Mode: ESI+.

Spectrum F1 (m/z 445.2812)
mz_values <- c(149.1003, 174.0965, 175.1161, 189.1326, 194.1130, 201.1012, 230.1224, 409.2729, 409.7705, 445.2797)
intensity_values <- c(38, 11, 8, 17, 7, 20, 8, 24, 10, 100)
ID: No confident formula. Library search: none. Elutes at 411 s.

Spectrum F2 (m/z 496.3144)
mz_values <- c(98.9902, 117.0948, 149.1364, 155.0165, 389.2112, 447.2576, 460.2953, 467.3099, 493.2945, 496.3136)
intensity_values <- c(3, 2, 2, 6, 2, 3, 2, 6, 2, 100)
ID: Best ion formula, uncertain: C24H48O8P+. What was isolated is the M+1 isotope of that ion. Elutes at 433 s.

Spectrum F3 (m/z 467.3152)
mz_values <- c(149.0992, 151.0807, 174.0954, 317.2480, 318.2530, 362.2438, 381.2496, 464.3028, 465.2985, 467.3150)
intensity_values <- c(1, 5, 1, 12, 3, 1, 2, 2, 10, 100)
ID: Best ion formula, uncertain: C28H44NaO4+. This scan alone may not settle the call. Elutes at 438 s.

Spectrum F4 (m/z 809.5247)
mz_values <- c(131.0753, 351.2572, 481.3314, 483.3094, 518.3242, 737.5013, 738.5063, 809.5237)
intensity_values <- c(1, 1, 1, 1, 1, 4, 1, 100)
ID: Best ion formula, uncertain: C39H78NaO15+. Another ion of the same compound would help confirm this. Elutes at 399 s.

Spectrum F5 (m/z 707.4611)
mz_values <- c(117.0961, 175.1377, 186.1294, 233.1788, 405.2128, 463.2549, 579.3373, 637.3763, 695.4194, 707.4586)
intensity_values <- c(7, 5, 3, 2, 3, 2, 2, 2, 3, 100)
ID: Best ion formula, uncertain: C34H68NaO13+. This scan alone may not settle the call. Elutes at 484 s.

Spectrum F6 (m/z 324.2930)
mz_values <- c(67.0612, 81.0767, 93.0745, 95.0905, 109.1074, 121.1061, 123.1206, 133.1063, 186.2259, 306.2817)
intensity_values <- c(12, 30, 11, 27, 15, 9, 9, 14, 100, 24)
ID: Composition C20H38NO2+; not identified further. Some main peaks are unassigned, so the spectrum may be mixed. Elutes at 442 s.

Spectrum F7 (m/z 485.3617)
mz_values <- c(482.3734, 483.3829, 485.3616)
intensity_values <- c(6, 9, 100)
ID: Composition C29H50NaO4+; not identified further. Another ion of the same compound would help confirm this. Elutes at 496 s.

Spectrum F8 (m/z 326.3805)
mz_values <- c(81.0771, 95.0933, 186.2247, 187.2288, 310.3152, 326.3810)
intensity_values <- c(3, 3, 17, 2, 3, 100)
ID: Composition C22H48N+; not identified further. This scan alone may not settle the call. Elutes at 455 s.

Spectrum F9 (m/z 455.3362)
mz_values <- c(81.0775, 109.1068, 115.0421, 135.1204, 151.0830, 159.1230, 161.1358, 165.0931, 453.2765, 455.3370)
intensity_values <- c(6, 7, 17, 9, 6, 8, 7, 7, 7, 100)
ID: Best ion formula, uncertain: C24H48NaO6+. This scan alone may not settle the call. Elutes at 443 s.

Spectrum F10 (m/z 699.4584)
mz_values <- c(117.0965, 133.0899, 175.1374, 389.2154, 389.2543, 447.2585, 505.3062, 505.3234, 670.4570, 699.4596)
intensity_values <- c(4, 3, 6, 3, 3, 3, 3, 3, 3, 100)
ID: No confident formula. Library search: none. Elutes at 506 s.

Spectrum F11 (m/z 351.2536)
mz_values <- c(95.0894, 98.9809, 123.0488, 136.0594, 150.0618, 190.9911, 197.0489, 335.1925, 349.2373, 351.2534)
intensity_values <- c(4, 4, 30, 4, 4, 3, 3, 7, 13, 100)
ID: Best ion formula, uncertain: C19H36NaO4+. Another ion of the same compound would help confirm this. Elutes at 400 s.

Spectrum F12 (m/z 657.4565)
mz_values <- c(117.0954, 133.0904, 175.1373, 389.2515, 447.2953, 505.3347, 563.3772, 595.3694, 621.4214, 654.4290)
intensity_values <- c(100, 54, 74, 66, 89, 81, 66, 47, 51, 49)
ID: Best ion formula, uncertain: C34H66NaO10+. This spectrum alone may not be enough to confirm it. Some main peaks are unassigned, so the spectrum may be mixed. Elutes at 568 s.

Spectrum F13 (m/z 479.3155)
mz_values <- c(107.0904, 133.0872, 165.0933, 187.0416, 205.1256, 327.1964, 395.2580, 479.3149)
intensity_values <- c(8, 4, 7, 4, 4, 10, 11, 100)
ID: Ion C29H44NaO4+, likely [M+Na]+ of C29H44O4; structure open. Elutes at 459 s.
Fragment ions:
- 165.0933 C10H13O2+
- 187.0416 C11H7O3+
- 479.3149 C29H44NaO4+ precursor
Candidates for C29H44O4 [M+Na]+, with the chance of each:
- CC(C)=CC(O)C(O)C(C)=CCCC(C)=CCCC1(C)CCc2c(C)c(O)c(C)c(C)c2O1 (in silico) (0.08)
- CC(=CCCC(C)=CCCC1(C)CCc2c(C)c(O)c(C)c(C)c2O1)CCC=C(CO)CO (0.04)
- none of these (0.88)

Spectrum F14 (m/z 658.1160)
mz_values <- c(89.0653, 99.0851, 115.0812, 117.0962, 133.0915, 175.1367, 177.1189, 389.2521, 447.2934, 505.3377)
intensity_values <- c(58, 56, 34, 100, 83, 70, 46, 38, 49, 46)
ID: No confident formula. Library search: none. Elutes at 526 s.

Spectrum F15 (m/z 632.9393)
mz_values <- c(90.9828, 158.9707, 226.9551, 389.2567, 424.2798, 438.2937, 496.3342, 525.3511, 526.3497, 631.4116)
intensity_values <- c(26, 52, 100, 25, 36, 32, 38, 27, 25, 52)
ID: Likely inorganic or metal-containing ion. This scan alone may not settle the call. Elutes at 709 s.

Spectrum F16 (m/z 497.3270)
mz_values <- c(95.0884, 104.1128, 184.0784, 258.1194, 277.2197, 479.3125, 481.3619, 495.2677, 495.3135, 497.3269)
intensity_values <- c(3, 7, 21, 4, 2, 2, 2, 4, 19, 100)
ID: Best ion formula, uncertain: C29H46NaO5+. This scan alone may not settle the call. Elutes at 417 s.

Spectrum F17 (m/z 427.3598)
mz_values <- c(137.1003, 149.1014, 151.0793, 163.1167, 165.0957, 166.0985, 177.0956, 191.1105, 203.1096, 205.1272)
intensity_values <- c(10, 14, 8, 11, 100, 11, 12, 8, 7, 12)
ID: Best ion formula, uncertain: C29H47O2+. This scan alone may not settle the call. Some main peaks are unassigned, so the spectrum may be mixed. Elutes at 491 s.

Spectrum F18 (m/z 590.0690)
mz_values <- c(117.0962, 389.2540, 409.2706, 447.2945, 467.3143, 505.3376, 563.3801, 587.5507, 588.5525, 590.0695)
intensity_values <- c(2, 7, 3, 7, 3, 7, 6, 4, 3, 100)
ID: Likely inorganic or metal-containing ion. This scan alone may not settle the call. Elutes at 599 s.

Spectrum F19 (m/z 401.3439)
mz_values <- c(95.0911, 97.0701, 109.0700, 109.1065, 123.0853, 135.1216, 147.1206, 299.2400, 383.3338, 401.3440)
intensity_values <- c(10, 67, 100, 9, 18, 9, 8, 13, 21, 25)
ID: Ion C27H45O2+, likely [M+H]+ of C27H44O2; structure open. Some main peaks are unassigned, so the spectrum may be mixed. Elutes at 488 s.

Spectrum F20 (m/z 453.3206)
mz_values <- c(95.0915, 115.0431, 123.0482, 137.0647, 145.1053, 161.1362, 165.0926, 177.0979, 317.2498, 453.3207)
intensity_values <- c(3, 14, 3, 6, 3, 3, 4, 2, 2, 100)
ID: Composition C24H46NaO6+; not identified further. This scan alone may not settle the call. Elutes at 415 s.

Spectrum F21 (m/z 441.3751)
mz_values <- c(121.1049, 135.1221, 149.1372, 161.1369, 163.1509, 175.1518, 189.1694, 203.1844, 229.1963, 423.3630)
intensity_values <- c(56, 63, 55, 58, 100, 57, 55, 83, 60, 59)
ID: Composition C30H49O2+; not identified further. This scan alone may not settle the call. Some main peaks are unassigned, so the spectrum may be mixed. Elutes at 456 s.

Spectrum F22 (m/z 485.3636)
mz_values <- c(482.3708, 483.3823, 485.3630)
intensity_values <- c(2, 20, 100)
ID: Composition C29H50NaO4+; not identified further. Another ion of the same compound would help confirm this. Elutes at 490 s.

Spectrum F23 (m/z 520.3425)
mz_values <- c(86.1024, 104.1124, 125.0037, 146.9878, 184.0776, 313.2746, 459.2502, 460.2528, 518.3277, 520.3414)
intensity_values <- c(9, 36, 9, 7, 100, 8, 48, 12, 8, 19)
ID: Tentatively the lipid LPC 18:2 (C26H50NO7P, [M+H]+). Elutes at 399 s.
Fragment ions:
- 184.0776 C12H10NO+
- 313.2746 C19H37O3+
- 520.3414 C26H51NO7P+ precursor

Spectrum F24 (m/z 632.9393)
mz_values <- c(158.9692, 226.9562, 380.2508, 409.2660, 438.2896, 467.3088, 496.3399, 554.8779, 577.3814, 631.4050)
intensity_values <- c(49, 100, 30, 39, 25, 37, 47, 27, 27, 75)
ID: Likely inorganic or metal-containing ion. This scan alone may not settle the call. Elutes at 712 s.

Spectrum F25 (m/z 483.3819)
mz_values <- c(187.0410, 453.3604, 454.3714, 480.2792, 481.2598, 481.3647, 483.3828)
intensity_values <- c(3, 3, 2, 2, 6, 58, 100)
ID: Best ion formula, uncertain: C30H52NaO3+. This scan alone may not settle the call. Elutes at 487 s.

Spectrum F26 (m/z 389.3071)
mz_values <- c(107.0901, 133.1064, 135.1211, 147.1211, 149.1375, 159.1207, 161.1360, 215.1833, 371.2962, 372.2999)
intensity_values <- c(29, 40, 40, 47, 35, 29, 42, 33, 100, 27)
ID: Composition C25H41O3+; not identified further. This scan alone may not settle the call. Some main peaks are unassigned, so the spectrum may be mixed. Elutes at 421 s.

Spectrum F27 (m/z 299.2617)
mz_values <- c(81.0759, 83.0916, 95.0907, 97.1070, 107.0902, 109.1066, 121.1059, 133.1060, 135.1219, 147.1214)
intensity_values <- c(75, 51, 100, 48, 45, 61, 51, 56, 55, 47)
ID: Composition C18H35O3+; not identified further. Another ion of the same compound would help confirm this. Some main peaks are unassigned, so the spectrum may be mixed. Elutes at 405 s.

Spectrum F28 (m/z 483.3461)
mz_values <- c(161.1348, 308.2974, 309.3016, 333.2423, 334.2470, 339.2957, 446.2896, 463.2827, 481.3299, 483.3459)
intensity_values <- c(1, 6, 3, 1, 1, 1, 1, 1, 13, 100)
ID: Candidate ion formulas, none certain: C26H47N2O6+ (score 0.14, explains 72%). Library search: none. Elutes at 401 s.

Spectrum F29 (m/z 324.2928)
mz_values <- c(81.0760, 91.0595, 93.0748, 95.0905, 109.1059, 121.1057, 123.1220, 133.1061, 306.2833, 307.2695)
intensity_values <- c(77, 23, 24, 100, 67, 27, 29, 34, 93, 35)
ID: Best ion formula, uncertain: C20H38NO2+. This scan alone may not settle the call. Some main peaks are unassigned, so the spectrum may be mixed. Elutes at 437 s.

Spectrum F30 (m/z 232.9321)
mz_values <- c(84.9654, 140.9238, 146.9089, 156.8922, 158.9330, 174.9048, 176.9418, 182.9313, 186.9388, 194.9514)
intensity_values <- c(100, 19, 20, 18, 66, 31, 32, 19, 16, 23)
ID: Likely inorganic or metal-containing ion. Elutes at 749 s.

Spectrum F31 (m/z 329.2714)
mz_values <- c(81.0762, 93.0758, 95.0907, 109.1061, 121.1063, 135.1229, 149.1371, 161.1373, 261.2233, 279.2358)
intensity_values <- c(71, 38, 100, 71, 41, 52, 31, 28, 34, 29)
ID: Composition C19H37O4+; not identified further. Some main peaks are unassigned, so the spectrum may be mixed. Elutes at 393 s.

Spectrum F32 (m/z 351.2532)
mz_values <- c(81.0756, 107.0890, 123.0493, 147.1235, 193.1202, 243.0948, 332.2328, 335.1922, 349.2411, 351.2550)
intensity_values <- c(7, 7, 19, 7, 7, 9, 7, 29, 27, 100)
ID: Best ion formula, uncertain: C19H36NaO4+. Another ion of the same compound would help confirm this. Elutes at 405 s.

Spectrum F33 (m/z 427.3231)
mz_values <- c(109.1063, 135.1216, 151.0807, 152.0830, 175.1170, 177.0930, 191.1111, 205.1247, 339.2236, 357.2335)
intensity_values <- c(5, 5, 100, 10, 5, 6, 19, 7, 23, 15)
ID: Best ion formula, uncertain: C28H43O3+. Some main peaks are unassigned, so the spectrum may be mixed. Elutes at 434 s.

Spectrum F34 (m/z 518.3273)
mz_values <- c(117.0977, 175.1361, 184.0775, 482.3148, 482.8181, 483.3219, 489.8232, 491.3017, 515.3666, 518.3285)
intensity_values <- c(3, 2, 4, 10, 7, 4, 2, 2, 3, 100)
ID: Best ion formula, uncertain: C26H49NO7P+. This scan alone may not settle the call. Elutes at 425 s.

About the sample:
Organism: Mus musculus
Mass spectrometer: impact
Study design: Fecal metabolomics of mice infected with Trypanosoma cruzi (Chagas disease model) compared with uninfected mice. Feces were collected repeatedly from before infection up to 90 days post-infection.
Preparation in this study: Frozen fecal pellets extracted with 50% methanol; reverse-phase C18 LC-MS on a Bruker maXis Impact QTOF, ESI positive mode.
Treatment: uninfected control
Material: feces
Time: day 10 post-infection
Latitude and longitude as deposited: 32.84 N, 117.26 W
Method: LC-MS C18 positive ESI, maXis Impact
Health: healthy
Extract: 50% methanol
Infection phase: post
